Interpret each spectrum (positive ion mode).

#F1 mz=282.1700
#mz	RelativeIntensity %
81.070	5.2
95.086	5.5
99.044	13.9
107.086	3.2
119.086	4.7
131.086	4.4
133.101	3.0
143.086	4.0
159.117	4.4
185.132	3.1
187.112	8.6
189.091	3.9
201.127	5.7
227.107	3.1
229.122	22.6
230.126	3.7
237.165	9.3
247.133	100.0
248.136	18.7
C15H24NO4+; most likely C15H20O4 as [M+NH4]+. No structure assigned. Estimated probability 0.90. Retention 205 s.
Annotated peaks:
- 247.133 C15H19O3+ (loss of H2O + NH3)
- 229.122 C15H17O2+ (loss of 2 H2O + NH3)
- 201.127 C14H17O+ (loss of CH7NO3)
- 187.112 C13H15O+ (loss of C2H9NO3)
- 159.117 C12H15+
- 131.086 C10H11+
- 119.086 C9H11+
- 99.044 C5H7O2+
- 95.086 C7H11+
- 81.070 C6H9+

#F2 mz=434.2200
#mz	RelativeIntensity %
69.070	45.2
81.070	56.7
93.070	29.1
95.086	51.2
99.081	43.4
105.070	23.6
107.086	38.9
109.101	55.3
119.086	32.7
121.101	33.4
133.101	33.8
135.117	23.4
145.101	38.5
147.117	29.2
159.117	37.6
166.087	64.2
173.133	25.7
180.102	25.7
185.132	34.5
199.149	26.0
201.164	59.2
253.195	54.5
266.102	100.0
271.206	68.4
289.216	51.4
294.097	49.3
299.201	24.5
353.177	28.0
Ion formula probably C20H36NO7S+. Estimated probability 0.53. Retention 209 s.
Annotated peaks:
- 353.177 C19H29O4S+ (loss of CH7NO3)
- 289.216 C19H29O2+
- 271.206 C19H27O+
- 253.195 C19H25+
- 201.164 C15H21+
- 199.149 C15H19+
- 185.132 C14H17+
- 180.102 C10H14NO2+
- 173.133 C13H17+
- 166.087 C9H12NO2+
- 159.117 C12H15+
- 147.117 C11H15+
- 145.101 C11H13+
- 135.117 C10H15+
- 133.101 C10H13+
- 121.101 C9H13+
- 119.086 C9H11+
- 109.101 C8H13+
- 107.086 C8H11+
- 105.070 C8H9+
- 99.081 C6H11O+
- 95.086 C7H11+
- 93.070 C7H9+
- 81.070 C6H9+
- 69.070 C5H9+

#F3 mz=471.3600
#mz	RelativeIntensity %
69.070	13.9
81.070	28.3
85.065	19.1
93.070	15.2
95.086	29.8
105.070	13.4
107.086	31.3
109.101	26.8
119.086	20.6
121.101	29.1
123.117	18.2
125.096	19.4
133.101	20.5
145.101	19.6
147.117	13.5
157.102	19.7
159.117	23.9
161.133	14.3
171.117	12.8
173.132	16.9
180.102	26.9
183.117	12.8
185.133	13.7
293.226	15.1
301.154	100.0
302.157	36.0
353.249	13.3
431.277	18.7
Small ions: 173.132 C13H17+, 171.117 C13H15+, 161.133 C12H17+, 159.117 C12H15+, 157.102 C12H13+, 147.117 C11H15+, 145.101 C11H13+, 133.101 C10H13+, 123.117 C9H15+, 121.101 C9H13+, 119.086 C9H11+, 109.101 C8H13+, 107.086 C8H11+, 105.070 C8H9+, 95.086 C7H11+, 93.070 C7H9+, 81.070 C6H9+, 69.070 C5H9+. Retention 219 s.

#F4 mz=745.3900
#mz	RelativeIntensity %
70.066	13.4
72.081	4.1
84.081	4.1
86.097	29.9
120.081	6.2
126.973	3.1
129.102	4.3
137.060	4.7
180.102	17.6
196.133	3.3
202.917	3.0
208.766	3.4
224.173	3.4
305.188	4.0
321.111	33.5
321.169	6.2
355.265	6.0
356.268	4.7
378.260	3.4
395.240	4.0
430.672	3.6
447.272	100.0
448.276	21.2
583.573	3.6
Small ions: 120.081 C8H10N+, 86.097 C5H12N+, 70.066 C4H8N+. Often a marker: 86.097 (leucine or isoleucine immonium); isomers are possible. Retention 221 s.

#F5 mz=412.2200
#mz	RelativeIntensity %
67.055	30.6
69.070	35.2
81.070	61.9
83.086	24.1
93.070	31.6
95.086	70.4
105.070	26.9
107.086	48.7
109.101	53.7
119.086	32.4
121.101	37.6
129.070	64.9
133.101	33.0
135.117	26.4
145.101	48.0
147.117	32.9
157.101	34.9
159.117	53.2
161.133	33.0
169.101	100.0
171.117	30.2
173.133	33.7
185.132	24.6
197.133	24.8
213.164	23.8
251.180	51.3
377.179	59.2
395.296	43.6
Small ions: 173.133 C13H17+, 171.117 C13H15+, 169.101 C13H13+, 161.133 C12H17+, 159.117 C12H15+, 157.101 C12H13+, 147.117 C11H15+, 145.101 C11H13+, 135.117 C10H15+, 133.101 C10H13+, 129.070 C10H9+, 121.101 C9H13+, 119.086 C9H11+, 109.101 C8H13+, 107.086 C8H11+, 105.070 C8H9+, 95.086 C7H11+, 93.070 C7H9+, 83.086 C6H11+, 81.070 C6H9+, 69.070 C5H9+, 67.055 C5H7+. Formula candidates: C17H34NO10+ 0.20. Retention 233 s.

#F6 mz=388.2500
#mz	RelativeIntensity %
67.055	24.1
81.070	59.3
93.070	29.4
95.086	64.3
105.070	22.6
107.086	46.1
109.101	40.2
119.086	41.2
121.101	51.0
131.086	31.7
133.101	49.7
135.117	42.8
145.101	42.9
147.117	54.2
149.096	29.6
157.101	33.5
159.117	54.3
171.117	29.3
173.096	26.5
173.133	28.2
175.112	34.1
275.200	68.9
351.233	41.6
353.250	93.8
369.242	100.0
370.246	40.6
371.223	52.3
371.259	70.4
Losses from the precursor: NH3 to 371.223. Small ions: 173.133 C13H17+, 171.117 C13H15+, 159.117 C12H15+, 157.101 C12H13+, 147.117 C11H15+, 145.101 C11H13+, 135.117 C10H15+, 133.101 C10H13+, 131.086 C10H11+, 121.101 C9H13+, 119.086 C9H11+, 109.101 C8H13+, 107.086 C8H11+, 105.070 C8H9+, 95.086 C7H11+, 93.070 C7H9+, 81.070 C6H9+, 67.055 C5H7+. Retention 247 s.

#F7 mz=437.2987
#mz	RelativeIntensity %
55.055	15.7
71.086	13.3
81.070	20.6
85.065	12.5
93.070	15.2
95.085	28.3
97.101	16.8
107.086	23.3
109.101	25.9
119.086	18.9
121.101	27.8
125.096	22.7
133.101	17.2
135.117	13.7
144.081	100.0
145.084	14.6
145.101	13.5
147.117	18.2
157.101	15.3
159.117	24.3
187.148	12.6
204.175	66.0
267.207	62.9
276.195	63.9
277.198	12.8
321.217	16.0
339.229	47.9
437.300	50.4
C24H41N2O5+; most likely C24H40N2O5 as [M+H]+. No structure assigned. Estimated probability 0.78. Retention 257 s.
Annotated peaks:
- 437.300 C24H41N2O5+ precursor
- 339.229 C18H31N2O4+ (loss of C6H10O)
- 321.217 C18H29N2O3+
- 276.195 C17H26NO2+
- 267.207 C15H27N2O2+
- 204.175 C14H22N+
- 187.148 C14H19+
- 159.117 C12H15+
- 157.101 C12H13+
- 147.117 C11H15+
- 145.101 C11H13+
- 144.081 C10H10N+
- 135.117 C10H15+
- 133.101 C10H13+
- 125.096 C8H13O+
- 121.101 C9H13+
- 119.086 C9H11+
- 109.101 C8H13+
- 107.086 C8H11+
- 97.101 C7H13+
- 95.085 C7H11+
- 93.070 C7H9+
- 85.065 C5H9O+
- 81.070 C6H9+
- 71.086 C5H11+
- 55.055 C4H7+

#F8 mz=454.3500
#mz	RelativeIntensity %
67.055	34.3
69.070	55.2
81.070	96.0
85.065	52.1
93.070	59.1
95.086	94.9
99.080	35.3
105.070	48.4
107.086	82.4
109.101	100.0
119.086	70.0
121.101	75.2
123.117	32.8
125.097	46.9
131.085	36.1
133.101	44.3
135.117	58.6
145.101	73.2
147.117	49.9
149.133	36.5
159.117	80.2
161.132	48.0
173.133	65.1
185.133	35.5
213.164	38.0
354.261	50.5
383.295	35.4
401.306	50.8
C26H48NO5+; most likely C26H44O5 as [M+NH4]+. No structure assigned. Estimated probability 0.88. Retention 257 s.
Annotated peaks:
- 401.306 C26H41O3+ (loss of 2 H2O + NH3)
- 383.295 C26H39O2+ (loss of H9NO3)
- 213.164 C16H21+
- 185.133 C14H17+
- 173.133 C13H17+
- 161.132 C12H17+
- 159.117 C12H15+
- 149.133 C11H17+
- 147.117 C11H15+
- 145.101 C11H13+
- 135.117 C10H15+
- 133.101 C10H13+
- 131.085 C10H11+
- 125.097 C8H13O+
- 123.117 C9H15+
- 121.101 C9H13+
- 119.086 C9H11+
- 109.101 C8H13+
- 107.086 C8H11+
- 105.070 C8H9+
- 99.080 C6H11O+
- 95.086 C7H11+
- 93.070 C7H9+
- 85.065 C5H9O+
- 81.070 C6H9+
- 69.070 C5H9+
- 67.055 C5H7+

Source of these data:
Species: Rattus norvegicus
Acquired on: Q Exactive
Preparation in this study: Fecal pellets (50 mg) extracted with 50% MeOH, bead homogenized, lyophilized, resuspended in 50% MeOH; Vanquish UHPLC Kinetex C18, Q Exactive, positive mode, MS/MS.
Material: feces
Study: ONR RatStudy
